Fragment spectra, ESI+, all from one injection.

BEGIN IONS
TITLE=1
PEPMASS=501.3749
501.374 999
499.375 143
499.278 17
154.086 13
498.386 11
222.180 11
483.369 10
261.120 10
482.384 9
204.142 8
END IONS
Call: Tentative composition C26H54NaO7+. Another ion of the same compound would help confirm this. Elutes at 7.1 min.

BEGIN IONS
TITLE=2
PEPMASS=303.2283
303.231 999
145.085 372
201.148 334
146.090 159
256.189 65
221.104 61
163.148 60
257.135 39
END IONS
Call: Composition C18H32NaO2+; not identified further. Another ion of the same compound would help confirm this. Elutes at 7.3 min.

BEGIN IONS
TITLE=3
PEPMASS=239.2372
95.085 999 C7H11+
109.103 723 C8H13+
163.076 452
85.100 375 C6H13+
83.079 238
123.118 183 C9H15+
81.066 148
97.102 144 C7H13+
165.163 143 C12H21+ (loss of C4H10O)
85.082 110
END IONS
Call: Likely formula C16H32O2 ([M+H-H2O]+, ion C16H31O+). Class: Fatty Acyls. This scan alone may not settle the call. Elutes at 7.6 min.
Ranked candidates for C16H32O2 [M+H-H2O]+: Palmitic acid, CCCCCCCCCCCCCCCC(=O)O 0.26; 2,3-dimethyltetradecanoic acid, CCCCCCCCCCCC(C)C(C)C(=O)O 0.06; 3,5-dimethyl-tetradecanoic acid, CCCCCCCCCC(C)CC(C)CC(=O)O 0.03; other 0.65

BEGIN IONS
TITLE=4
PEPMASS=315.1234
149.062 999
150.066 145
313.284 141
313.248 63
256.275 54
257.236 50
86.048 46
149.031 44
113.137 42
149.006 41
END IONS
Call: Tentative composition C18H19O5+. This scan alone may not settle the call. Much of the strong signal is not assigned to this ion. Elutes at 7.1 min.

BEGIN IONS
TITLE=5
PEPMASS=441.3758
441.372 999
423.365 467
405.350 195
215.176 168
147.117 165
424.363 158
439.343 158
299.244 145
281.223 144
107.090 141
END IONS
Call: Tentative composition C30H49O2+. This scan alone may not settle the call. Elutes at 7.6 min.

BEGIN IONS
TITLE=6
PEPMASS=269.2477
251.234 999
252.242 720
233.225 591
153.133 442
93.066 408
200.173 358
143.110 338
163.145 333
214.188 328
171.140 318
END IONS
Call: Tentative composition C17H33O2+. Much of the strong signal is not assigned to this ion. Elutes at 7.5 min.

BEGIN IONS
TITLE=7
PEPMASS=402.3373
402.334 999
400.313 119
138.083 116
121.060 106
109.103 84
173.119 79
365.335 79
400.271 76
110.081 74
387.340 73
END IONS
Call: Tentative composition C26H44NO2+. This scan alone may not settle the call. Elutes at 7.5 min.

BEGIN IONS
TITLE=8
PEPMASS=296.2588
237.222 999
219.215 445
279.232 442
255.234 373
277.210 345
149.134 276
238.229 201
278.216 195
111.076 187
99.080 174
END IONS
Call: Tentative composition C18H34NO2+. Elutes at 7.2 min.

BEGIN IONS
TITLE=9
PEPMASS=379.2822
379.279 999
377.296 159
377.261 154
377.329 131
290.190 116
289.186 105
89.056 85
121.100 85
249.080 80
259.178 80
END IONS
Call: Composition C21H40NaO4+; not identified further. Another ion of the same compound would help confirm this. Elutes at 7.4 min.

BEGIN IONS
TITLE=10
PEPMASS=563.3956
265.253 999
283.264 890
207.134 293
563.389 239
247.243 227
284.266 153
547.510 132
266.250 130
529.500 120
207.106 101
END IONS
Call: Formula: undetermined. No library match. Elutes at 7.7 min.

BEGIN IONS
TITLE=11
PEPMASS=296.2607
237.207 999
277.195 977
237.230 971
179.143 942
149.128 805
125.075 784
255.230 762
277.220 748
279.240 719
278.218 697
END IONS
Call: Tentative composition C18H34NO2+. This scan alone may not settle the call. Much of the strong signal is not assigned to this ion. Elutes at 7.2 min.

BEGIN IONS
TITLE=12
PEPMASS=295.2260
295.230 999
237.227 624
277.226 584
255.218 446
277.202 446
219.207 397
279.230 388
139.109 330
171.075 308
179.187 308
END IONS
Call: Composition C18H31O3+; not identified further. This scan alone may not settle the call. Much of the strong signal is not assigned to this ion. Elutes at 7.2 min.

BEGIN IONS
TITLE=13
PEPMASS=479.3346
207.100 999
479.334 313 precursor
123.077 96 C6H12NaO+
319.224 87 C18H32NaO3+
208.104 82
423.208 81
325.194 77
477.219 67
167.068 56 C7H12NaO3+
123.048 55
END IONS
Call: Likely formula C26H48O6 ([M+Na]+, ion C26H48NaO6+). This scan alone may not settle the call. Elutes at 7.2 min.

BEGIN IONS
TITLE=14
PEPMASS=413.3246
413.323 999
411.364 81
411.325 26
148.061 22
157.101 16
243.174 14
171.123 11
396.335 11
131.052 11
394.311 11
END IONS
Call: Tentative composition C24H45O5+. This scan alone may not settle the call. Elutes at 7.1 min.

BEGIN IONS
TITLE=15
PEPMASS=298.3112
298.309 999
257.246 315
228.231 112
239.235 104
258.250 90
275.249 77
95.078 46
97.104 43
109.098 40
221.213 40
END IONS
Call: Tentative composition C19H40NO+. Elutes at 7.7 min.

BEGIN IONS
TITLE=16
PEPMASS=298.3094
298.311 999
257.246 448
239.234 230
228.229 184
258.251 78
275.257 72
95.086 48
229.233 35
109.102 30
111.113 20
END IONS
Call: Tentative composition C19H40NO+. Elutes at 7.6 min.

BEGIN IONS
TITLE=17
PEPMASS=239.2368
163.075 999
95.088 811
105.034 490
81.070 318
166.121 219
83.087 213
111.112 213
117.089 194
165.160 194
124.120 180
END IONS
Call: Tentative composition C16H31O+. Much of the strong signal is not assigned to this ion. Elutes at 7.7 min.

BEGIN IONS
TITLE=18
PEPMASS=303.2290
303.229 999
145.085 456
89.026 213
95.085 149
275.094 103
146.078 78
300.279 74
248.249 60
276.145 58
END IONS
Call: Composition C18H32NaO2+; not identified further. Another ion of the same compound would help confirm this. Elutes at 7.3 min.

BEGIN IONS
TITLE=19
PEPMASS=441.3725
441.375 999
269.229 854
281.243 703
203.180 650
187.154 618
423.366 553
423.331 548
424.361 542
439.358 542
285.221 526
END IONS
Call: Tentative composition C30H49O2+. Much of the strong signal is not assigned to this ion. Elutes at 7.6 min.

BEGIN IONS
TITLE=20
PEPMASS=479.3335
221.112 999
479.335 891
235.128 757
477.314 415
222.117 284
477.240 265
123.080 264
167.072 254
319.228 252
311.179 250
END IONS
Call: Tentative composition C26H48NaO6+. This scan alone may not settle the call. Elutes at 7.1 min.

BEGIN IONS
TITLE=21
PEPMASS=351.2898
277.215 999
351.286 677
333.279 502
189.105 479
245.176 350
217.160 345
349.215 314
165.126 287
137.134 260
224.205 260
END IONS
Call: Tentative composition C22H39O3+. Elutes at 7.7 min.

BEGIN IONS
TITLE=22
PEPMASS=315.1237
149.059 999 C9H9O2+
313.273 330
150.066 83
105.031 77
296.239 44
205.070 39
311.192 37
149.020 35
95.076 33
125.103 30
END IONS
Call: Likely Diethylene glycol dibenzoate, O=C(OCCOCCOC(=O)c1ccccc1)c1ccccc1 (C18H18O5, [M+H]+). This scan alone may not settle the call. Elutes at 7.2 min.
Ranked candidates for C18H18O5 [M+H]+: Diethylene glycol dibenzoate, O=C(OCCOCCOC(=O)c1ccccc1)c1ccccc1 0.74; other 0.26

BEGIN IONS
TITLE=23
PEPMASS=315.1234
149.061 999 C9H9O2+
105.036 307
150.057 225
149.026 138
109.104 103
111.082 93 C7H11O+
297.278 90
133.101 82 C10H13+
107.078 81
117.068 71
END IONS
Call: Tentatively Diethylene glycol dibenzoate, O=C(OCCOCCOC(=O)c1ccccc1)c1ccccc1 (C18H18O5, [M+H]+). This scan alone may not settle the call. Elutes at 7.3 min.
Ranked candidates for C18H18O5 [M+H]+: Diethylene glycol dibenzoate, O=C(OCCOCCOC(=O)c1ccccc1)c1ccccc1 0.53; other 0.47

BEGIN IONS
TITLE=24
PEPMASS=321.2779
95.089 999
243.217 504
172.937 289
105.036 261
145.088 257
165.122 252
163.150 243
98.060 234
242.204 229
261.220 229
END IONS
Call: Tentative composition C21H37O2+. Another ion of the same compound would help confirm this. Much of the strong signal is not assigned to this ion. Elutes at 7.4 min.

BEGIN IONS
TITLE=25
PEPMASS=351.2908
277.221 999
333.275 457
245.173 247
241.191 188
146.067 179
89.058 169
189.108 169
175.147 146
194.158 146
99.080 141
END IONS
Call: Fragments with one fitting formula: 89.058 C4H9O2+. Commonly read as 89.058 (polyethylene glycol unit), though other structures fit. Formula: undetermined. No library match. Elutes at 7.6 min.

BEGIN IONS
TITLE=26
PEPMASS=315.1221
149.059 999 C9H9O2+
105.034 105 C7H5O+
150.060 103
279.240 85
313.214 63
313.268 47
152.103 45
279.143 44
113.117 41
97.101 39
END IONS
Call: Likely formula C18H18O5 ([M+H]+, ion C18H19O5+). This scan alone may not settle the call. Elutes at 7.2 min.
Ranked candidates for C18H18O5 [M+H]+: Diethylene glycol dibenzoate, O=C(OCCOCCOC(=O)c1ccccc1)c1ccccc1 0.35; other 0.65

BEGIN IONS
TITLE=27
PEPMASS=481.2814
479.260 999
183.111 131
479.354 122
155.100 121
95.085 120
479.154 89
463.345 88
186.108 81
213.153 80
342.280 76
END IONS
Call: Tentative composition C24H42NaO8+. Another ion of the same compound would help confirm this. Elutes at 7.5 min.

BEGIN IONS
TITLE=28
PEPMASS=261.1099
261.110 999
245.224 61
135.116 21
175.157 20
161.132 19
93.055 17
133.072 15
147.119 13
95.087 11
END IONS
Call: Composition C13H18NaO4+; not identified further. Another ion of the same compound would help confirm this. Elutes at 7.3 min.

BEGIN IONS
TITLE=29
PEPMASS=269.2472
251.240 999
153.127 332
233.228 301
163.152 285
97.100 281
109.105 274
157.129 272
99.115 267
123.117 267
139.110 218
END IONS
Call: Tentative composition C17H33O2+. Much of the strong signal is not assigned to this ion. Elutes at 7.4 min.

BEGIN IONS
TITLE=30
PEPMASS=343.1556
163.076 999 C10H11O2+
105.034 256 C7H5O+
164.082 115
99.086 52
341.311 48
99.121 46
155.148 45
179.154 44
104.100 42
185.028 40
END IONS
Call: Tentatively Di(propylene glycol) dibenzoate, CC(COCC(C)OC(=O)c1ccccc1)OC(=O)c1ccccc1 (C20H22O5, [M+H]+). This scan alone may not settle the call. Elutes at 7.5 min.
Ranked candidates for C20H22O5 [M+H]+: Di(propylene glycol) dibenzoate, CC(COCC(C)OC(=O)c1ccccc1)OC(=O)c1ccccc1 0.59; 2-(2-benzoyloxypropoxy)propyl benzoate, CC(COC(=O)c1ccccc1)OCC(C)OC(=O)c1ccccc1 0.06; 3-(3-benzoyloxypropoxy)propyl benzoate, O=C(OCCCOCCCOC(=O)c1ccccc1)c1ccccc1 0.05; other 0.30

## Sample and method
Organism or sample type: Homo sapiens
Mass spectrometer: maXis
Sample metadata: clinical group: deceased; treatment: decomposition of donor body outdoors; material: skin swab; extract: 80% methanol; method: reverse phase C18, positive ESI, maXis II
Title: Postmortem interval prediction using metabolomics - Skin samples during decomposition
